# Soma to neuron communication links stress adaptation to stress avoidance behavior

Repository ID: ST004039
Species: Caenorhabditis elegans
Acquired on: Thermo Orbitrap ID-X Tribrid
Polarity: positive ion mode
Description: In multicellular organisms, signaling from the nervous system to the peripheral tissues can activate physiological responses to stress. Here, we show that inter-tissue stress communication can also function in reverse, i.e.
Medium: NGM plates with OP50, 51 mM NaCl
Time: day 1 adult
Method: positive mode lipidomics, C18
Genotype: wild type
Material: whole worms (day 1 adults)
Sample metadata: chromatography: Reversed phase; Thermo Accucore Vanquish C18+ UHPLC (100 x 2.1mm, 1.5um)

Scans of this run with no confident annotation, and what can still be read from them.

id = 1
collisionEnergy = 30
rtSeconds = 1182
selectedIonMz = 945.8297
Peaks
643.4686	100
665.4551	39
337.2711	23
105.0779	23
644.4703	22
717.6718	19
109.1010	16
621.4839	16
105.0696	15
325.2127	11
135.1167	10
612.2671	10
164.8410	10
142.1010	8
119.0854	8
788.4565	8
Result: Best ion formula, uncertain: C59H110NO7+. The selected precursor is its M+1 isotope peak. The spectrum may be mixed.

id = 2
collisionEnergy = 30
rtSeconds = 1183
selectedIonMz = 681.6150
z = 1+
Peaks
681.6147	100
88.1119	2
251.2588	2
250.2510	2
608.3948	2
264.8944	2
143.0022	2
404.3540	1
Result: Composition C44H82NaO3+; not identified further. Another ion of the same compound would help confirm this.

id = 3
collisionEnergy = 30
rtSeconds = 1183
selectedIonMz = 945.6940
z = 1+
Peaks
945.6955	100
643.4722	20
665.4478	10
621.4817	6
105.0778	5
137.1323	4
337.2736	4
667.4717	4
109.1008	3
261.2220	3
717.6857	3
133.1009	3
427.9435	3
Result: Best ion formula, uncertain: C61H94NaO6+.
Peaks: 109.1008 C8H13+; 133.1009 C10H13+; 137.1323 C10H17+; 337.2736 C21H37O3+; 643.4722 C43H63O4+; 667.4717 C45H63O4+; 945.6955 precursor

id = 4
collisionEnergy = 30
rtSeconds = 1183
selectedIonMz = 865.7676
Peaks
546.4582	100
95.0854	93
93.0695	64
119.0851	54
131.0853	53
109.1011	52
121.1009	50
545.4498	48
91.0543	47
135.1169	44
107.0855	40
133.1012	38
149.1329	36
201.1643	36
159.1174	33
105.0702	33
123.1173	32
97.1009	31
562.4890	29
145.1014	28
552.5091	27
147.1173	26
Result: By mass alone: 135.1169 C10H15+, 133.1012 C10H13+, 131.0853 C10H11+, 121.1009 C9H13+, 119.0851 C9H11+, 109.1011 C8H13+, 107.0855 C8H11+, 97.1009 C7H13+, 95.0854 C7H11+, 93.0695 C7H9+, 91.0543 C7H7+. Often a marker: 91.0543 (benzyl or tropylium); isomers are possible. No formula scored well. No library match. The spectrum may be mixed.

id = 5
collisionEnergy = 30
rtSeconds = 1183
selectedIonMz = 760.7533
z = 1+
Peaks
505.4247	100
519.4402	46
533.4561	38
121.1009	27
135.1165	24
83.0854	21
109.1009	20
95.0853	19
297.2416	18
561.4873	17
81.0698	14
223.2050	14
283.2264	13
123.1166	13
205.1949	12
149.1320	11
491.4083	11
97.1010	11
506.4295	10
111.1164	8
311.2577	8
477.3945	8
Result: By mass alone: 149.1320 C11H17+, 135.1165 C10H15+, 123.1166 C9H15+, 121.1009 C9H13+, 111.1164 C8H15+, 109.1009 C8H13+, 97.1010 C7H13+, 95.0853 C7H11+, 83.0854 C6H11+, 81.0698 C6H9+. No formula scored well. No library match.

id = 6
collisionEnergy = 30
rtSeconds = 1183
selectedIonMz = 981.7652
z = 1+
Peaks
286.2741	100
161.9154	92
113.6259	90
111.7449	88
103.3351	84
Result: Best ion formula, uncertain: C63H101N2O6+. Another ion of the same compound would help confirm this. Much of the strong signal is not assigned to this ion.

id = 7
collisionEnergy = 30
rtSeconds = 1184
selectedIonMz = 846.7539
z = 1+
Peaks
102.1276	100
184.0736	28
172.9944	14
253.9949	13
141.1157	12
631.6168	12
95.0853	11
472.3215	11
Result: Best ion formula, uncertain: C53H100NO6+. This scan alone may not settle the call.
Peaks: 95.0853 C7H11+; 172.9944 C5H3NO6+•; 184.0736 C9H12O4+•

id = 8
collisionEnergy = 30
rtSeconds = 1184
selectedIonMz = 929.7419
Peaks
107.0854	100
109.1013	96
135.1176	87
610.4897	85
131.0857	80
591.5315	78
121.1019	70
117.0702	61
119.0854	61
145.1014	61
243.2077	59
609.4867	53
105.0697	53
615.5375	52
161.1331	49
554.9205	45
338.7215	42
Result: Composition C60H98NO6+; not identified further. Class: Glycerolipids. The selected precursor is its M+1 isotope peak.

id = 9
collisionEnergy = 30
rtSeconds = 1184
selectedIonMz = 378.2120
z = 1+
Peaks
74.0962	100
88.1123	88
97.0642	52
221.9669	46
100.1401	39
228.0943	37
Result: Best ion formula, uncertain: C17H32NO8+. This scan alone may not settle the call.
Peaks: 74.0962 C4H12N+; 88.1123 C5H14N+; 97.0642 C6H9O+

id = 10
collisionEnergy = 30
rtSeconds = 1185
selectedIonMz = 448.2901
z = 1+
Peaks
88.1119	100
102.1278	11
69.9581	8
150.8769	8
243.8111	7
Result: By mass alone: 102.1278 C6H16N+, 88.1119 C5H14N+. Formula candidates: C22H42NO8+ (61% of fragment height). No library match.

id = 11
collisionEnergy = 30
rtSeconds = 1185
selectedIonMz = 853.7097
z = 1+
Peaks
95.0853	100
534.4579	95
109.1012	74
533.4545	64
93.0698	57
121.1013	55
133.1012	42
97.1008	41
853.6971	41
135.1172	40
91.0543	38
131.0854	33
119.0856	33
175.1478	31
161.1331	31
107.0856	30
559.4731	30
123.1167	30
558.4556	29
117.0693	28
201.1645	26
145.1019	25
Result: Best ion formula, uncertain: C54H94NO6+. The selected precursor is its M+1 isotope peak.

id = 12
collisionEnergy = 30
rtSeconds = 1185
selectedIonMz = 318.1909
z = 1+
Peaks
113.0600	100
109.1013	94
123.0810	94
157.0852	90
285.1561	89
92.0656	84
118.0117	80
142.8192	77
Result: Composition C15H28NO6+; not identified further. This scan alone may not settle the call.
Peaks: 109.1013 C8H13+; 113.0600 C6H9O2+; 123.0810 C8H11O+; 157.0852 C8H13O3+; 285.1561 C14H23NO5+•

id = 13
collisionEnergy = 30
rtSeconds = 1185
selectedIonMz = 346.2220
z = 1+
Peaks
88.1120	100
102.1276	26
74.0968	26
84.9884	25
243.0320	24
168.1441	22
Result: Best ion formula, uncertain: C17H32NO6+. This scan alone may not settle the call.
Peaks: 74.0968 C4H12N+; 88.1120 C5H14N+; 102.1276 C6H16N+
Ranked candidates for C17H28O6 [M+NH4]+: CCCCCCCCCCC(C(=O)O)C1(C(=O)O)CCC(=O)O1, p=21%; something else, p=79%

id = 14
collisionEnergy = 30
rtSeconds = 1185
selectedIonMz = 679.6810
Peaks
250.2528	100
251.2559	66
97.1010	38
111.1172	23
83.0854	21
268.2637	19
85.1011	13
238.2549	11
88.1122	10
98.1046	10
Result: Best ion formula, uncertain: C44H88NO3+. The selected precursor is its M+1 isotope peak.

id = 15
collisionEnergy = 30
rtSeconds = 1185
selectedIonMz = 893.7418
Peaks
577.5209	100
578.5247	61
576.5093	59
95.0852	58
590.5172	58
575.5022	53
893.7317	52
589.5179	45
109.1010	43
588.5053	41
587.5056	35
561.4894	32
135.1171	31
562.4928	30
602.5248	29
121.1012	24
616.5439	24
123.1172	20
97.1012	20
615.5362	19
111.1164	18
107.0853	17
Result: Best ion formula, uncertain: C57H98NO6+. The selected precursor is its M+1 isotope peak. The spectrum may be mixed.

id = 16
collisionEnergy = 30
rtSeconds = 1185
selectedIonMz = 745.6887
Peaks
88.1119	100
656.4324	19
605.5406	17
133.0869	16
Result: Best ion formula, uncertain: C48H90NO4+. The selected precursor is its M+1 isotope peak.

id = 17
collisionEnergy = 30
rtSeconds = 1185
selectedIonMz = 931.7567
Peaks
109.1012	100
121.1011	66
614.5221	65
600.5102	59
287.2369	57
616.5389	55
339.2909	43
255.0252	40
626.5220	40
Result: Best ion formula, uncertain: C60H100NO6+. The selected precursor is its M+1 isotope peak.

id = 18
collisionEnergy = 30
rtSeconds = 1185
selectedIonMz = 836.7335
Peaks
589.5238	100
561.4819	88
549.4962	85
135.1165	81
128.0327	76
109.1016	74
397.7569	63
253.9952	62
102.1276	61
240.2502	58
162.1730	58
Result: Best ion formula, uncertain: C51H98NO7+. This scan alone may not settle the call.

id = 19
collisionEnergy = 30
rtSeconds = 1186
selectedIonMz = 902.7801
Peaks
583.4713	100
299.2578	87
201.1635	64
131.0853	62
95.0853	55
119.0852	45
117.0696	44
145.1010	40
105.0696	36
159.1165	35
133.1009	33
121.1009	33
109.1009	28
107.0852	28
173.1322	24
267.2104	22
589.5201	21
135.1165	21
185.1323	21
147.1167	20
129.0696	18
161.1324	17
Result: By mass alone: 173.1322 C13H17+, 161.1324 C12H17+, 159.1165 C12H15+, 147.1167 C11H15+, 145.1010 C11H13+, 135.1165 C10H15+, 133.1009 C10H13+, 131.0853 C10H11+, 129.0696 C10H9+, 121.1009 C9H13+, 119.0852 C9H11+, 117.0696 C9H9+, 109.1009 C8H13+, 107.0852 C8H11+, 105.0696 C8H9+, 95.0853 C7H11+. No formula scored well. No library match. The spectrum may be mixed.

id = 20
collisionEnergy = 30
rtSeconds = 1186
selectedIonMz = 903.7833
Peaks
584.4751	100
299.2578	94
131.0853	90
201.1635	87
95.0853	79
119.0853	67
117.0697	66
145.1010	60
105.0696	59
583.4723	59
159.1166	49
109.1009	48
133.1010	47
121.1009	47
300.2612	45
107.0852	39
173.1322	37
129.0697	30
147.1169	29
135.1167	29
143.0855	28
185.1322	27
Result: Best ion formula, uncertain: C56H104NO7+. Class: Glycerolipids. The selected precursor is its M+1 isotope peak. The spectrum may be mixed.

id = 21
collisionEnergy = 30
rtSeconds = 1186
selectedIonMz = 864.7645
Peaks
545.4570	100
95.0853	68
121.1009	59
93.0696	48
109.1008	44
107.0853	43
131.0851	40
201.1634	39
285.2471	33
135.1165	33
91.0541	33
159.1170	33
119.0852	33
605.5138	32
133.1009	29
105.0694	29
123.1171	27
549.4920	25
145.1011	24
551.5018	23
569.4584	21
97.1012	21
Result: Composition C53H102NO7+; not identified further. Class: Glycerolipids. This scan alone may not settle the call. The spectrum may be mixed.
Peaks: 91.0541 C7H7+; 93.0696 C7H9+; 95.0853 C7H11+; 97.1012 C7H13+; 105.0694 C8H9+; 107.0853 C8H11+; 109.1008 C8H13+; 119.0852 C9H11+; 121.1009 C9H13+; 123.1171 C9H15+; 131.0851 C10H11+; 133.1009 C10H13+; 135.1165 C10H15+; 145.1011 C11H13+; 159.1170 C12H15+; 201.1634 C15H21+; 551.5018 C35H67O4+; 605.5138 C38H69O5+

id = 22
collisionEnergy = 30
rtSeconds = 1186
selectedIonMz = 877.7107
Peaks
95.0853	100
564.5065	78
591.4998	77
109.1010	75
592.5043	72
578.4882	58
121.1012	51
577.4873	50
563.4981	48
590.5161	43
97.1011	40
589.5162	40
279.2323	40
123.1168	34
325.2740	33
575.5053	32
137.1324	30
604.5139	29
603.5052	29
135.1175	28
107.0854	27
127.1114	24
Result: Best ion formula, uncertain: C56H94NO6+. The selected precursor is its M+1 isotope peak. The spectrum may be mixed.
